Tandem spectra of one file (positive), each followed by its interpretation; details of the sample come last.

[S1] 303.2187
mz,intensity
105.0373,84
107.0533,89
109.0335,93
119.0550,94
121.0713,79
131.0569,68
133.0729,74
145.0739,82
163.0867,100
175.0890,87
Not annotated. tR 0.0 min.

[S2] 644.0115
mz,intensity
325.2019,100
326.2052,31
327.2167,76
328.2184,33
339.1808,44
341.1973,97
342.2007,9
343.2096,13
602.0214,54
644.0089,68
Likely inorganic or metal-containing ion. This scan alone may not settle the call. tR 0.1 min.

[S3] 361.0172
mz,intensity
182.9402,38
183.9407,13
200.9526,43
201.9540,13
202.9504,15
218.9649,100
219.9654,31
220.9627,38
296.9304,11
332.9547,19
Likely inorganic or metal-containing ion. tR 0.2 min.

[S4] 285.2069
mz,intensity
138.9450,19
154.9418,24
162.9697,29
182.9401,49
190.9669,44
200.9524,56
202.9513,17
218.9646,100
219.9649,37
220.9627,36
Likely inorganic or metal-containing ion. tR 0.2 min.

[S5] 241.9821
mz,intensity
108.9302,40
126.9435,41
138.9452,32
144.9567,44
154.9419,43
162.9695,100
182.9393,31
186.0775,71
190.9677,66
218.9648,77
Likely inorganic or metal-containing ion. tR 0.2 min.

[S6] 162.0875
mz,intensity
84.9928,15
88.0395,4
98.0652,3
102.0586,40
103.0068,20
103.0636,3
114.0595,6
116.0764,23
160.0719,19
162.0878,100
Fragments with one fitting formula: 88.0395 C3H6NO2+. tR 0.2 min.

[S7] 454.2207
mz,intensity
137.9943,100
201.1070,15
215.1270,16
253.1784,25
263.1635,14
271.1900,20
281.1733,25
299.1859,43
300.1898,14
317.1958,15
No confident match or formula. tR 0.4 min.

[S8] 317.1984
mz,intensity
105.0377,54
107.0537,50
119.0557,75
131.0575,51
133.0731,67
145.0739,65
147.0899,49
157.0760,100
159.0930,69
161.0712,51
Fragments with one fitting formula: 157.0760 C10H9N2+. tR 0.4 min.

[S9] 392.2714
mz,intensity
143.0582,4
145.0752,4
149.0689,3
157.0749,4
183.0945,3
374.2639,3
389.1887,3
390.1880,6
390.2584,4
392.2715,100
Unassigned. tR 0.4 min.

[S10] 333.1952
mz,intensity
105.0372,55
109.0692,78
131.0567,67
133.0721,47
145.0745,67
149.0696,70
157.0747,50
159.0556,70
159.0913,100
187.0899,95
Unknown. tR 0.6 min.

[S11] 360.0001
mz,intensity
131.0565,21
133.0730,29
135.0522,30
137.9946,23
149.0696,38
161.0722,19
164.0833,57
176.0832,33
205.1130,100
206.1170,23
No annotation. tR 0.6 min.

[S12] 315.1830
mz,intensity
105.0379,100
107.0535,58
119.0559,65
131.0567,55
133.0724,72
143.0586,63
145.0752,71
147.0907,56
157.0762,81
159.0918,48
Fragments with one fitting formula: 157.0762 C10H9N2+. tR 0.7 min.

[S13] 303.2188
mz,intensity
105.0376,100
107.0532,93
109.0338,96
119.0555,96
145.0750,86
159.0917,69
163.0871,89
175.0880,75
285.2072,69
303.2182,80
Losses from the precursor: H2O to 285.2072. tR 0.7 min.

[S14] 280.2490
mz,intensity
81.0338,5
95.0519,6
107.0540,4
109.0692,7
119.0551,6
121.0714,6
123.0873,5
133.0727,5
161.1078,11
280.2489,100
No annotation. tR 0.7 min.

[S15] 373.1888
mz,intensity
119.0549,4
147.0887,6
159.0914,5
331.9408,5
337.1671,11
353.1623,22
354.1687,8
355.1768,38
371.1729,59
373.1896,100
Losses from the precursor: H2O to 355.1768, 2 H2O to 337.1671. tR 0.7 min.

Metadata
Sample origin: Sarcophyton glaucum
Instrument: maXis
Preparation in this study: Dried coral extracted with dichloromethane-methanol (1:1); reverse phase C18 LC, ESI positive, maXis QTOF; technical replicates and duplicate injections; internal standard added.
Sample: setting: Wonder Channel; strain: S. glaucum clade F; method: C18 reverse phase, ESI positive, maXis; material: soft coral crude extract; extract: dichloromethane-methanol (1:1); latitude and longitude as deposited: 7.18 N, 134.36 E
Project: Sarcophyton coral samples from Palau
